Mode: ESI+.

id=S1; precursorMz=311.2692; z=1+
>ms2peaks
83.0853(4) (C6H11+)
98.0963(1)
100.1119(82) (C6H14N+)
118.0499(3)
166.1590(5) (C11H20N+)
191.1053(1)
194.1531(2)
212.1645(17) (C12H22NO2+ (C6H13N lost))
265.1219(1)
293.2588(100) (C18H33N2O+ (H2O lost))
311.2693(86) (C18H35N2O2+ precursor)
END
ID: Tentatively 1,8-diazacycloicosane-9,20-dione, O=C1CCCCCCCCCCC(=O)NCCCCCCN1 (C18H34N2O2, [M+H]+). Eluted at 11.3 min.
Possible structures for C18H34N2O2 [M+H]+ (probability): 1,8-diazacycloicosane-9,20-dione, O=C1CCCCCCCCCCC(=O)NCCCCCCN1 (0.52) | something else (0.48)

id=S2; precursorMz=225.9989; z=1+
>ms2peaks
166.1226(2)
166.9857(1)
179.9936(100) (C8H6NS2+ (CH2O2 lost))
180.9968(1)
198.0042(6) (C8H8NOS2+ (CO lost))
207.9885(73) (C9H6NOS2+ (H2O lost))
225.9992(26) (C9H8NO2S2+ precursor)
END
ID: [M+H]+ of C9H7NO2S2, probably 2-(1,3-benzothiazol-2-ylsulfanyl)acetic acid, O=C(O)CSc1nc2ccccc2s1. Class: Benzothiazoles. Eluted at 10.5 min.
Possible structures for C9H7NO2S2 [M+H]+ (probability): 2-(1,3-benzothiazol-2-ylsulfanyl)acetic acid, O=C(O)CSc1nc2ccccc2s1 (0.79) | something else (0.21)

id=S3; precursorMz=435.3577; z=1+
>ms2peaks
69.0696(5) (C5H9+)
72.0806(6) (C4H10N+)
84.0805(3)
115.0752(17) (C6H11O2+)
138.1276(7) (C9H16N+)
154.1225(21) (C9H16NO+)
171.1491(14) (C9H19N2O+)
183.1492(4)
184.1328(5) (C10H18NO2+)
185.1650(3)
186.1488(16) (C10H20NO2+)
199.1436(3)
203.1753(15) (C10H23N2O2+)
211.1434(6) (C11H19N2O2+)
214.1437(42) (C11H20NO3+)
231.1702(100) (C11H23N2O3+)
243.1701(11) (C12H23N2O3+)
279.2072(3)
297.2171(23) (C16H29N2O3+)
299.2326(31) (C16H31N2O3+)
365.2790(7) (C21H37N2O3+ (C5H10 lost))
367.2957(19) (C21H39N2O3+ (C5H8 lost))
END
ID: Best ion formula, uncertain: C26H47N2O3+. Eluted at 11.2 min.

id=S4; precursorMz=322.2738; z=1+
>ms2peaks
69.0697(74) (C5H9+)
70.0730(4)
84.0806(6) (C5H10N+)
98.0599(10) (C5H8NO+)
101.0595(73) (C5H9O2+)
116.0705(19) (C5H10NO2+)
118.0861(88) (C5H12NO2+)
119.0896(4)
130.0862(55) (C6H12NO2+)
131.0897(3)
152.1071(5) (C9H14NO+)
166.1591(18) (C11H20N+)
184.1333(100) (C10H18NO2+)
185.1368(9)
186.1488(59) (C10H20NO2+)
187.1525(6)
198.1489(14) (C11H20NO2+)
252.1959(41) (C15H26NO2+ (C5H10 lost))
253.1994(6)
254.2115(63) (C15H28NO2+ (C5H8 lost))
255.2150(9)
322.2741(11) (C20H36NO2+ precursor)
END
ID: Ion C20H36NO2+, likely [M+H]+ of C20H35NO2; structure open. Eluted at 10.6 min.

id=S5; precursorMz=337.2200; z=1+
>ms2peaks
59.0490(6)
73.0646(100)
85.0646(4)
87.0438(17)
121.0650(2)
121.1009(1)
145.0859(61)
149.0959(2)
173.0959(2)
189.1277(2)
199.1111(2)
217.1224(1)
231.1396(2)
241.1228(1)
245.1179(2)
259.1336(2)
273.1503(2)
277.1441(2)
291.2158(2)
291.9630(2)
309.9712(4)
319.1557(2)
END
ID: Small ions: 87.0438 C4H7O2+, 73.0646 C4H9O+, 59.0490 C3H7O+. No confident formula. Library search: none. Eluted at 10.7 min.

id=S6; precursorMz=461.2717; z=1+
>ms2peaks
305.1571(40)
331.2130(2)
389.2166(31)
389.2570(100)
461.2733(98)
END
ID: Composition C21H42NaO9+; not identified further. This scan alone may not settle the call. Eluted at 11.5 min.

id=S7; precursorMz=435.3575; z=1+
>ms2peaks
69.0704(4)
72.0815(6) (C4H10N+)
84.0816(4)
115.0752(15) (C6H11O2+)
138.1273(7) (C9H16N+)
154.1225(19) (C9H16NO+)
171.1490(11) (C9H19N2O+)
183.1492(2)
184.1333(6) (C10H18NO2+)
185.1655(2)
186.1486(15) (C10H20NO2+)
199.1438(3)
203.1751(16) (C10H23N2O2+)
211.1445(6) (C11H19N2O2+)
214.1436(39) (C11H20NO3+)
231.1701(100) (C11H23N2O3+)
243.1698(11) (C12H23N2O3+)
279.2072(3)
297.2169(23) (C16H29N2O3+)
299.2326(29) (C16H31N2O3+)
365.2799(7) (C21H37N2O3+ (C5H10 lost))
367.2950(20) (C21H39N2O3+ (C5H8 lost))
END
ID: Best ion formula, uncertain: C26H47N2O3+. Eluted at 11.4 min.

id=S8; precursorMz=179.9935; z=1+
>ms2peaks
98.0597(1)
104.0491(1) (C7H6N+ (CS2 lost))
120.0806(1)
124.0758(1)
134.0598(1)
136.0214(15) (C7H6NS+ (CS lost))
162.0370(2)
165.0695(1)
179.9934(100) (C8H6NS2+ precursor)
END
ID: Best ion formula, uncertain: C8H6NS2+. May be an in-source fragment. Eluted at 10.5 min.

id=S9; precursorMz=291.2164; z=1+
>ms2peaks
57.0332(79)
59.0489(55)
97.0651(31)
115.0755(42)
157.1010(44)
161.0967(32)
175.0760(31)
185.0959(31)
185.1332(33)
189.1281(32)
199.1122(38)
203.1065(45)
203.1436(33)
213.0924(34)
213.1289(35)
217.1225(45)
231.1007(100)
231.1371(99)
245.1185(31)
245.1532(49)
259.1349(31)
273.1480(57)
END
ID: Best ion formula, uncertain: C15H31O5+. Eluted at 11.6 min.

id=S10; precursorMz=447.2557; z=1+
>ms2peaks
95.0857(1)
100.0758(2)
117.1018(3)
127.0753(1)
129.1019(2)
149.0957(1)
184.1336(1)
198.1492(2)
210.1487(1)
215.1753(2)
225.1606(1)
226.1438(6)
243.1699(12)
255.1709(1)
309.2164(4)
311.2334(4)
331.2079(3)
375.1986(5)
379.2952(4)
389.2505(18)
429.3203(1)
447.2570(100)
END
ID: Small ions: 149.0957 C10H13O+, 129.1019 C6H13N2O+, 127.0753 C7H11O2+, 117.1018 C5H13N2O+, 100.0758 C5H10NO+, 95.0857 C7H11+. Ranked ion formulas (unconfirmed): C18H35N6O7+ 0.24. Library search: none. Eluted at 10.7 min.

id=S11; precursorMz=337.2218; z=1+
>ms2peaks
59.0489(3)
73.0646(100) (C4H9O+)
85.0647(2)
87.0438(17) (C4H7O2+)
95.0851(2)
107.0852(2)
145.0858(57) (C7H13O3+)
149.0229(3)
151.0751(2)
159.0802(2)
175.1121(1)
193.0494(13)
203.0704(2)
217.1228(2)
231.1386(2)
241.1216(2)
245.1181(2)
255.0869(2)
259.1330(2)
277.1450(1)
305.1386(2)
319.1556(2)
END
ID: Best ion formula, uncertain: C16H33O7+. Eluted at 10.9 min.

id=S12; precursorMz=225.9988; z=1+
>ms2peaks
166.9859(1)
179.9937(100) (C8H6NS2+ (CH2O2 lost))
180.9968(4)
198.0043(6) (C8H8NOS2+ (CO lost))
207.9886(68) (C9H6NOS2+ (H2O lost))
208.9917(3)
225.9992(24) (C9H8NO2S2+ precursor)
END
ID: [M+H]+ of C9H7NO2S2, probably 2-(1,3-benzothiazol-2-ylsulfanyl)acetic acid, O=C(O)CSc1nc2ccccc2s1. Class: Benzothiazoles. Eluted at 10.6 min.
Possible structures for C9H7NO2S2 [M+H]+ (probability): 2-(1,3-benzothiazol-2-ylsulfanyl)acetic acid, O=C(O)CSc1nc2ccccc2s1 (0.79) | something else (0.21)

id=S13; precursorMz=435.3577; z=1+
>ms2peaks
69.0696(6) (C5H9+)
72.0806(7) (C4H10N+)
84.0808(4) (C5H10N+)
115.0752(16) (C6H11O2+)
138.1277(7) (C9H16N+)
154.1225(20) (C9H16NO+)
171.1490(15) (C9H19N2O+)
183.1497(3)
184.1327(5) (C10H18NO2+)
185.1638(3)
186.1489(16) (C10H20NO2+)
203.1754(15) (C10H23N2O2+)
211.1449(6) (C11H19N2O2+)
214.1437(43) (C11H20NO3+)
215.1758(3)
231.1702(100) (C11H23N2O3+)
243.1699(12) (C12H23N2O3+)
279.2086(3)
297.2173(22) (C16H29N2O3+)
299.2328(27) (C16H31N2O3+)
365.2785(8) (C21H37N2O3+ (C5H10 lost))
367.2950(18) (C21H39N2O3+ (C5H8 lost))
END
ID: Best ion formula, uncertain: C26H47N2O3+. Eluted at 11.2 min.

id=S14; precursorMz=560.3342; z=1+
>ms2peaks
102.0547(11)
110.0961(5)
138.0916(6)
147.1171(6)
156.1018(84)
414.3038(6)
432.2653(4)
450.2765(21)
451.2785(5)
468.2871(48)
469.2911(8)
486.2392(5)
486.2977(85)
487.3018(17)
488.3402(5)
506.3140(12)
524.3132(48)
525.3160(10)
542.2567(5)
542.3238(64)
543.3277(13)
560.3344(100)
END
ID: Precursor loses H2O to 542.3238, 2 H2O to 524.3132. Small ions: 156.1018 C8H14NO2+, 147.1171 C11H15+, 138.0916 C8H12NO+, 110.0961 C7H12N+, 102.0547 C4H8NO2+. No confident formula. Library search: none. Eluted at 11.6 min.

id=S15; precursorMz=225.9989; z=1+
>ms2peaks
166.9858(1)
179.9936(100) (C8H6NS2+ (CH2O2 lost))
180.9968(3)
198.0042(6) (C8H8NOS2+ (CO lost))
207.9885(69) (C9H6NOS2+ (H2O lost))
208.9917(3)
225.9991(24) (C9H8NO2S2+ precursor)
END
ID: [M+H]+ of C9H7NO2S2, probably 2-(1,3-benzothiazol-2-ylsulfanyl)acetic acid, O=C(O)CSc1nc2ccccc2s1. Class: Benzothiazoles. Eluted at 10.7 min.
Possible structures for C9H7NO2S2 [M+H]+ (probability): 2-(1,3-benzothiazol-2-ylsulfanyl)acetic acid, O=C(O)CSc1nc2ccccc2s1 (0.79) | something else (0.21)

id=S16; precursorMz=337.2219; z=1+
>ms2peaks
59.0489(3)
73.0646(100) (C4H9O+)
85.0645(3)
87.0439(18) (C4H7O2+)
107.0853(1)
137.0590(1)
137.0960(1)
145.0859(53) (C7H13O3+)
147.0800(1)
149.0228(3)
185.0963(1)
189.1264(1)
193.0496(9)
199.1115(1)
203.0704(1)
217.1229(2)
231.1017(2)
241.1230(1)
245.1545(1)
259.1342(1)
273.1505(1)
319.1557(2)
END
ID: Best ion formula, uncertain: C16H33O7+. Eluted at 10.9 min.

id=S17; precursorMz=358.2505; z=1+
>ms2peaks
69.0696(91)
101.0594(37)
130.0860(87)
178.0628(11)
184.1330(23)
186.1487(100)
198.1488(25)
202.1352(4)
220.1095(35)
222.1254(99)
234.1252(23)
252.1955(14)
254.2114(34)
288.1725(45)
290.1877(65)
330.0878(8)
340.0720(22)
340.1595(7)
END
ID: Reads as calcium adduct ion (CaC17H38N2O3+). Eluted at 11.2 min.

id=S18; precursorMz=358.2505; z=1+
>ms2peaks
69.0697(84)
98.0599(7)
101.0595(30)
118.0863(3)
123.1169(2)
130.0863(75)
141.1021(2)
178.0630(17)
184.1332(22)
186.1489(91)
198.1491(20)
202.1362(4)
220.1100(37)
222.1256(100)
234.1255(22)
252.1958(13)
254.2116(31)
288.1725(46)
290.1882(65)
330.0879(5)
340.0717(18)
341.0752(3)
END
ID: Reads as calcium adduct ion (CaC17H38N2O3+). Eluted at 11.3 min.

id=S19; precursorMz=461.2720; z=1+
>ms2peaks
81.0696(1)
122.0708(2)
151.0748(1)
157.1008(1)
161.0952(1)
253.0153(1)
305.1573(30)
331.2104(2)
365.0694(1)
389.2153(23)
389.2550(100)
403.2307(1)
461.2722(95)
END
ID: Ion C21H42NaO9+, likely [M+Na]+ of C21H42O9; structure open. Eluted at 11.5 min.

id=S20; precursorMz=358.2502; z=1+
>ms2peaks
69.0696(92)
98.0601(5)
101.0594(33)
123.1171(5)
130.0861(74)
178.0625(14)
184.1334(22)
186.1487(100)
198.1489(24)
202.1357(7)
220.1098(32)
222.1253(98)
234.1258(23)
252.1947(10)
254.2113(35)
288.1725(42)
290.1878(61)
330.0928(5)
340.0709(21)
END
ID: Reads as calcium adduct ion (CaC17H38N2O3+). Eluted at 11.2 min.

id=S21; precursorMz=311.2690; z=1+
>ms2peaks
83.0853(4)
98.0963(1)
100.1119(83) (C6H14N+)
166.1591(5) (C11H20N+)
194.1542(3)
212.1646(17) (C12H22NO2+ (C6H13N lost))
293.2589(100) (C18H33N2O+ (H2O lost))
311.2694(86) (C18H35N2O2+ precursor)
END
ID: Tentatively 1,8-diazacycloicosane-9,20-dione, O=C1CCCCCCCCCCC(=O)NCCCCCCN1 (C18H34N2O2, [M+H]+). Eluted at 11.4 min.
Possible structures for C18H34N2O2 [M+H]+ (probability): 1,8-diazacycloicosane-9,20-dione, O=C1CCCCCCCCCCC(=O)NCCCCCCN1 (0.52) | something else (0.48)

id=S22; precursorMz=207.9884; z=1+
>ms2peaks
136.0215(2)
179.9935(100) (C8H6NS2+ (CO lost))
190.0324(3)
190.0684(12)
198.0040(5)
207.9884(83) (C9H6NOS2+ precursor)
END
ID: [M+H-H2O]+ of C9H7NO2S2, probably 2-(1,3-benzothiazol-2-ylsulfanyl)acetic acid, O=C(O)CSc1nc2ccccc2s1. Class: Benzothiazoles. Eluted at 10.6 min.
Possible structures for C9H7NO2S2 [M+H-H2O]+ (probability): 2-(1,3-benzothiazol-2-ylsulfanyl)acetic acid, O=C(O)CSc1nc2ccccc2s1 (0.79) | something else (0.21)

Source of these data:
Source given for the study: environmental samples
Acquired on: Q Exactive
Preparation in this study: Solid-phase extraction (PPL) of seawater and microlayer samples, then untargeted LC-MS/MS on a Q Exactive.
Setting: seaspray mesocosm
Material: total organic matter
Extract: solid-phase extraction (PPL)
Dataset: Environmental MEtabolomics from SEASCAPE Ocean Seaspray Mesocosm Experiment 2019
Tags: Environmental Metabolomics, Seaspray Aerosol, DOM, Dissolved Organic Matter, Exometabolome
